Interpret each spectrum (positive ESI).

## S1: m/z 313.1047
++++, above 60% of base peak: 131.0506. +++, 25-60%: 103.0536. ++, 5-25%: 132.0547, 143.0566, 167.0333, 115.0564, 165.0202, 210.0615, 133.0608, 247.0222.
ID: Formula candidates: C13H17N2O7+ (score 0.14, explains 89%). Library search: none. Observed at 366 s.

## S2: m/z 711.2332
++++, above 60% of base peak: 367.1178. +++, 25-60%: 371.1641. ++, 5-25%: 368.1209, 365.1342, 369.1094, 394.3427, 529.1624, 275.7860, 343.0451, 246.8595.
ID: [2M+Na]+ of C19H20O6, probably COCOc1cc(O)c(C(=O)C=Cc2ccccc2)c(OCOC)c1. This ion alone may not settle the call. Observed at 368 s.
Annotated peaks: 529.1624 C32H26NaO6+

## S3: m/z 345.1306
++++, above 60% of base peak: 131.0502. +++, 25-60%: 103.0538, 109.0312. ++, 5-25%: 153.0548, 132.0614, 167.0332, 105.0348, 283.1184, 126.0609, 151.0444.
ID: [M+H]+ of C19H20O6, probably COCOc1cc(O)c(C(=O)C=Cc2ccccc2)c(OCOC)c1. Observed at 369 s.
Annotated peaks: 103.0538 C8H7+; 105.0348 C7H5O+ benzoyl; 131.0502 C9H7O+; 153.0548 C8H9O3+; 167.0332 C8H7O4+
Possible structures for C19H20O6 [M+H]+ (probability): COCOc1cc(O)c(C(=O)C=Cc2ccccc2)c(OCOC)c1, p=0.82; none of these, p=0.18

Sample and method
Instrument: maXis
Run type: standard
Method: Bruker maXis qTOF, positive ESI, C18 reversed phase LC-MS/MS
Data set: NIH Natural Products Library
Repository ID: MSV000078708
